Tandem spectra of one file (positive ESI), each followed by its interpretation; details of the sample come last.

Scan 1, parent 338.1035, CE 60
#1 (55.0542 58) C4H7+
#2 (56.9650 223)
#3 (67.0544 30)
#4 (68.0776 40)
#5 (79.0540 56) C6H7+
#6 (81.8696 29)
#7 (85.0284 77) C4H5O2+
#8 (91.0541 61) C7H7+
#9 (93.0697 56) C7H9+
#10 (95.0492 56) C6H7O+
#11 (95.0853 46) C7H11+
#12 (107.0493 45) C7H7O+
#13 (118.0062 38)
#14 (134.0965 1000) C9H12N+
#15 (143.0015 53) C2H7O5S+
#16 (158.0603 45)
#17 (161.0122 57)
#18 (162.0552 299) C9H8NO2+
#19 (188.0227 55)
#20 (197.0937 302) C12H14NaO+
#21 (200.9171 50)
#22 (241.9603 44)
#23 (251.2831 25)
#24 (251.7666 47)
#25 (265.0971 77)
#26 (266.1899 91)
Result: Ion formula probably C14H21NNaO5S+. Another ion of the same compound would help confirm this.

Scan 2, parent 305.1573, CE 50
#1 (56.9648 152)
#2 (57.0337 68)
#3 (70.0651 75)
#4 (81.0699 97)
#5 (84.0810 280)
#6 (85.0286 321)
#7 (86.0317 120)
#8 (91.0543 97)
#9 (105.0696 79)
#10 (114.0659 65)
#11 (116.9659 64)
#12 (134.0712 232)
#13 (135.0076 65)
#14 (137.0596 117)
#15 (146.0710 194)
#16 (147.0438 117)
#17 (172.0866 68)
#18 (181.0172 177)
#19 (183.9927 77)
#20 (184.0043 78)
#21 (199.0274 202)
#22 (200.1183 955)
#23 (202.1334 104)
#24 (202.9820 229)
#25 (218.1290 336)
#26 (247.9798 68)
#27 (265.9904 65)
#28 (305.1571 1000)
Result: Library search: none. No confident formula. Fragments with one fitting formula: 134.0712 C7H8N3+, 114.0659 C4H8N3O+, 105.0696 C8H9+, 91.0543 C7H7+, 85.0286 C4H5O2+, 84.0810 C5H10N+, 81.0699 C6H9+, 70.0651 C4H8N+, 57.0337 C3H5O+. Possible markers: 84.0810 (lysine or pipecolate immonium).

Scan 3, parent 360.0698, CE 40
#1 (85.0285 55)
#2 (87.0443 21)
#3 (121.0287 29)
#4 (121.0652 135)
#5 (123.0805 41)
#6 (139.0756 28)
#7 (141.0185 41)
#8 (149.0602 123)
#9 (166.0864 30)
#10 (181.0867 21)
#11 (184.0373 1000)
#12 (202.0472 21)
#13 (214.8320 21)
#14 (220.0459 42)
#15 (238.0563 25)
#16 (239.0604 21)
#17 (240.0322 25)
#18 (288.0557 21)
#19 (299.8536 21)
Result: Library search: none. Formula candidates: C10H19NO11P+ (score 0.53, explains 84%); C15H15NNaO8+ (score 0.10, explains 84%). Assuming C10H19NO11P+: peaks explained: 220.0459 C7H10NO7+, 184.0373 C4H11NO5P+, 149.0602 C9H9O2+, 141.0185 C6H5O4+, 123.0805 C8H11O+, 121.0652 C8H9O+, 85.0285 C4H5O2+. Precursor loses C6H8O6 to 184.0373.

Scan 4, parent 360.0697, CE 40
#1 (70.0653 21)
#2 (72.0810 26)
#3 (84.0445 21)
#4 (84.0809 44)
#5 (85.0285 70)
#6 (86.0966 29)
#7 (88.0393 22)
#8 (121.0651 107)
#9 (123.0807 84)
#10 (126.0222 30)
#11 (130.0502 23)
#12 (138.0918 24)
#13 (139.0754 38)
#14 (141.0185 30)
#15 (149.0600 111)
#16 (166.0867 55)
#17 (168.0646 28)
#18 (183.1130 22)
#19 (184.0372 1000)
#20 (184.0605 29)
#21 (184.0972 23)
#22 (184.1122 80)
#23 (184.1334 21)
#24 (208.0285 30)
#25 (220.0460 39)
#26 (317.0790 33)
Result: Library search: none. Formula candidates: C10H19NO11P+ (score 0.56, explains 80%); C15H15NNaO8+ (score 0.36, explains 86%). Assuming C10H19NO11P+: peaks explained: 184.0372 C4H11NO5P+, 166.0867 C9H12NO2+, 149.0600 C9H9O2+, 123.0807 C8H11O+, 121.0651 C8H9O+, 85.0285 C4H5O2+. Precursor loses C6H8O6 to 184.0372.

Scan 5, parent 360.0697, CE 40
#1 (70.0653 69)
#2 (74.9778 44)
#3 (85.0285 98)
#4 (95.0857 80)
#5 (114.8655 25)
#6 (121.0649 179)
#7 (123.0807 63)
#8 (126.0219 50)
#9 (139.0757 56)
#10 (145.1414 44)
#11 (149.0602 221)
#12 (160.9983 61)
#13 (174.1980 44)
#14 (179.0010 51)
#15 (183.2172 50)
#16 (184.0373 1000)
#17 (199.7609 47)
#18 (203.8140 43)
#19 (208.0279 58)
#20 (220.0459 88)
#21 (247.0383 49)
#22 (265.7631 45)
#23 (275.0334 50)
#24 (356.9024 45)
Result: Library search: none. No confident formula. Precursor loses C6H8O6 to 184.0373. Fragments with one fitting formula: 139.0757 C8H11O2+, 123.0807 C8H11O+, 121.0649 C8H9O+, 95.0857 C7H11+, 85.0285 C4H5O2+, 70.0653 C4H8N+.

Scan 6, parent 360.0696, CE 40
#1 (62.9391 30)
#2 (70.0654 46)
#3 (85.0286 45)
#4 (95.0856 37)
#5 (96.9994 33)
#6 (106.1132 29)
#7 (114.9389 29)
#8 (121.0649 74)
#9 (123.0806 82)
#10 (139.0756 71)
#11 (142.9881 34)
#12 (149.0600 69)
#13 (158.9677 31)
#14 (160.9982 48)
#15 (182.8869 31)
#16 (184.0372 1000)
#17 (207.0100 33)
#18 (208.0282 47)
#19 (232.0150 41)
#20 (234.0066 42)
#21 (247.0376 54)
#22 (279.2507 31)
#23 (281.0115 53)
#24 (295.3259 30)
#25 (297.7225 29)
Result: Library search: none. No confident formula. Precursor loses C6H8O6 to 184.0372. Fragments with one fitting formula: 139.0756 C8H11O2+, 123.0806 C8H11O+, 121.0649 C8H9O+.

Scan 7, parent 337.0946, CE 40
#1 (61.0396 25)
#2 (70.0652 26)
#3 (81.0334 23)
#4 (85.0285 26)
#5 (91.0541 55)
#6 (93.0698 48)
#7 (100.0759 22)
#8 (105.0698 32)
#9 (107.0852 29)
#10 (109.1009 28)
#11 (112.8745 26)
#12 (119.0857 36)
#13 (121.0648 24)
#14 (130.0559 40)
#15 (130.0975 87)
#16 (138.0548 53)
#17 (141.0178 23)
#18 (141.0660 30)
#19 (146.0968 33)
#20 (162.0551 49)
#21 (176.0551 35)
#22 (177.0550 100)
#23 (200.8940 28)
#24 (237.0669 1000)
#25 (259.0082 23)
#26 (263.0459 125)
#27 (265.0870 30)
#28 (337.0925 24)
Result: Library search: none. No confident formula. Fragments with one fitting formula: 138.0548 C7H8NO2+, 130.0975 C5H12N3O+, 91.0541 C7H7+.

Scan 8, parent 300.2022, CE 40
#1 (56.9649 24)
#2 (69.0700 37)
#3 (79.0545 57) C6H7+
#4 (84.0809 24)
#5 (85.0288 55) C4H5O2+
#6 (87.0441 23)
#7 (89.0600 1000) C4H9O2+
#8 (97.0652 53) C6H9O+
#9 (110.9755 28)
#10 (128.9859 37)
#11 (133.0862 145) C6H13O3+
#12 (141.1025 57)
#13 (148.0395 22)
#14 (150.0077 28)
#15 (166.0502 26)
#16 (185.0389 23)
#17 (190.0179 36)
#18 (208.0285 110)
#19 (218.0127 28)
#20 (220.0285 47)
#21 (226.0391 30)
#22 (226.1059 21)
#23 (235.9857 22)
#24 (236.0233 76)
#25 (236.9837 32)
Result: [M+NH4]+ of C12H26O7; best candidate, uncertain: Hexaethylene glycol, OCCOCCOCCOCCOCCOCCO.
Candidates for C12H26O7 [M+NH4]+, with the chance of each: Hexaethylene glycol, OCCOCCOCCOCCOCCOCCO, p=57% | something else, p=43%

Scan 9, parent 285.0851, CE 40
#1 (56.9648 120)
#2 (57.0700 102) C4H9+
#3 (81.0700 99) C6H9+
#4 (88.0758 121) C4H10NO+
#5 (89.0600 237) C4H9O2+
#6 (93.0700 83) C7H9+
#7 (95.0857 67) C7H11+
#8 (102.0915 65)
#9 (126.0917 1000) C7H12NO+
#10 (137.0600 99) C8H9O2+
#11 (155.0855 76) C12H11+
#12 (180.9949 76)
#13 (187.1120 77)
#14 (197.0688 173) C10H10N2NaO+
#15 (197.1329 72)
#16 (198.0529 105) C10H9NNaO2+
#17 (199.0281 221)
#18 (201.0434 67)
#19 (216.0030 87)
#20 (217.0381 100)
#21 (225.0452 125)
#22 (225.0643 80) C11H10N2NaO2+
#23 (242.0608 206)
#24 (243.0447 86)
#25 (243.0744 135) C11H12N2NaO3+
#26 (252.9100 73)
#27 (256.8875 108)
#28 (270.0436 104)
Result: Ion C13H14N2NaO4+, likely [M+Na]+ of C13H14N2O4; structure open.

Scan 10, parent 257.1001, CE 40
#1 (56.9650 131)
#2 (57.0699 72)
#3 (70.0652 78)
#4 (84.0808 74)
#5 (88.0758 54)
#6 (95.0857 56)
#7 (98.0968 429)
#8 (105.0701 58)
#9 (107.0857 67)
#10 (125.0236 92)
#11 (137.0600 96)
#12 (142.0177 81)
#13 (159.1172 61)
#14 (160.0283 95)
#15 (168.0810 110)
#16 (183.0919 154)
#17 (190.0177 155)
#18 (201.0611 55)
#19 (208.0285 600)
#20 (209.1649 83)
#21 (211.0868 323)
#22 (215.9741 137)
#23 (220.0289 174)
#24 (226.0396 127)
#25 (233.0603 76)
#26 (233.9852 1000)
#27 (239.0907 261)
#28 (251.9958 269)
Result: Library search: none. No confident formula. Precursor loses H2O to 239.0907. Fragments with one fitting formula: 159.1172 C12H15+, 107.0857 C8H11+, 105.0701 C8H9+, 98.0968 C6H12N+, 95.0857 C7H11+, 88.0758 C4H10NO+, 84.0808 C5H10N+, 70.0652 C4H8N+, 57.0699 C4H9+.

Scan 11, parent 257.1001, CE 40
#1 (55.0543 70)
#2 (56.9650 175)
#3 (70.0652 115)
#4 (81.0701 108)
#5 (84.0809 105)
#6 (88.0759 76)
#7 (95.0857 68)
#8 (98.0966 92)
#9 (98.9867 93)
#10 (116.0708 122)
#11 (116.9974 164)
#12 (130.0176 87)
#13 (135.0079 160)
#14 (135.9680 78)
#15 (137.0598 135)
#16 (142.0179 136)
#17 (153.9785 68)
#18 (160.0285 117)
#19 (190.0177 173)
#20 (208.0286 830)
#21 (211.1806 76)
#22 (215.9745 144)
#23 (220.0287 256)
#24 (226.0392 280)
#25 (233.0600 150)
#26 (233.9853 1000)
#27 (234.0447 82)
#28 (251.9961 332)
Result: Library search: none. No confident formula. Fragments with one fitting formula: 116.0708 C5H10NO2+, 98.0966 C6H12N+, 95.0857 C7H11+, 88.0759 C4H10NO+, 84.0809 C5H10N+, 81.0701 C6H9+, 70.0652 C4H8N+, 55.0543 C4H7+.

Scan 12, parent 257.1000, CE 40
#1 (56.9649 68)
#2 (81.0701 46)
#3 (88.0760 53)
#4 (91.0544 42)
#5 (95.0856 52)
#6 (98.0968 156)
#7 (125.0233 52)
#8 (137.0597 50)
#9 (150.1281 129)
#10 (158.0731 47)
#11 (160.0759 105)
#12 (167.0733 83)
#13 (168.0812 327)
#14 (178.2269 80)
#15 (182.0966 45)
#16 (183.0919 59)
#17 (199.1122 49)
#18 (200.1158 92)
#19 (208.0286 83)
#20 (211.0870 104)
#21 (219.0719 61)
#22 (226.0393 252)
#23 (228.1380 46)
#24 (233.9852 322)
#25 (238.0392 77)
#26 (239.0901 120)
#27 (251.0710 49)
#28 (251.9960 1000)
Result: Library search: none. No confident formula. Precursor loses H2O to 239.0901. Fragments with one fitting formula: 125.0233 C6H5O3+, 98.0968 C6H12N+, 95.0856 C7H11+, 88.0760 C4H10NO+.

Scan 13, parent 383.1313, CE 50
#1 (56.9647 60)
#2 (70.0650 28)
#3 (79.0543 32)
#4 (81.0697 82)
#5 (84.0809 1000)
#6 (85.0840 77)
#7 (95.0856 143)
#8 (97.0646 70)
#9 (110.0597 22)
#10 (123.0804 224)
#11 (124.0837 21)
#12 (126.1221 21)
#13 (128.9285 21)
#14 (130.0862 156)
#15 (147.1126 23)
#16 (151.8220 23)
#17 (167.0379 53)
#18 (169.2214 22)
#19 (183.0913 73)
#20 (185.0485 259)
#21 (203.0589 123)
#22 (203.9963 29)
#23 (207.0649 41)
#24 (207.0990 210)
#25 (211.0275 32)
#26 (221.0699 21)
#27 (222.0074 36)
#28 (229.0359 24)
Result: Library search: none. No confident formula. Precursor loses C6H8O6 to 207.0990. Fragments with one fitting formula: 130.0862 C6H12NO2+, 123.0804 C8H11O+, 97.0646 C6H9O+, 95.0856 C7H11+, 84.0809 C5H10N+, 81.0697 C6H9+. Possible markers: 84.0809 (lysine or pipecolate immonium).

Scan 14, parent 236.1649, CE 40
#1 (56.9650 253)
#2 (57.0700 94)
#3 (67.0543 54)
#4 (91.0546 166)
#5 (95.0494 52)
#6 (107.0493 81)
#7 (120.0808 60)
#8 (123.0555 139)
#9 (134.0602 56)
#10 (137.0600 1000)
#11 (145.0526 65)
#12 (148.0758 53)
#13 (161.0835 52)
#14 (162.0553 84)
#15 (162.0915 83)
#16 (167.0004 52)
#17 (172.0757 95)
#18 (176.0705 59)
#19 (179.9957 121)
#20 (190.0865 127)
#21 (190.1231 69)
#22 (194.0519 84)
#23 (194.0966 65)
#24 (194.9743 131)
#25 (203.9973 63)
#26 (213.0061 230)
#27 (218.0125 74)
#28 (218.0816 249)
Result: Composition C14H22NO2+; not identified further.

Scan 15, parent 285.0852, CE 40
#1 (56.9649 98)
#2 (57.0699 119) C4H9+
#3 (81.0700 78) C6H9+
#4 (85.0285 98) C4H5O2+
#5 (85.0648 107) C5H9O+
#6 (88.0758 165) C4H10NO+
#7 (89.0599 148) C4H9O2+
#8 (91.0543 88) C7H7+
#9 (95.0493 77) C6H7O+
#10 (102.0914 106)
#11 (126.0917 1000) C7H12NO+
#12 (137.0598 111) C8H9O2+
#13 (155.0854 78) C12H11+
#14 (160.0283 90)
#15 (169.1012 80)
#16 (171.0806 84) C12H11O+
#17 (183.1170 96)
#18 (197.0690 302) C10H10N2NaO+
#19 (197.1326 153)
#20 (198.0534 209) C10H9NNaO2+
#21 (199.0278 113)
#22 (225.0450 166)
#23 (225.0638 101) C11H10N2NaO2+
#24 (242.0609 333)
#25 (243.0446 171)
#26 (243.0754 253) C11H12N2NaO3+
#27 (270.0425 175)
#28 (285.0847 98) precursor
Result: Ion C13H14N2NaO4+, likely [M+Na]+ of C13H14N2O4; structure open.

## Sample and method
Organism listed for the study: Homo sapiens
Dataset: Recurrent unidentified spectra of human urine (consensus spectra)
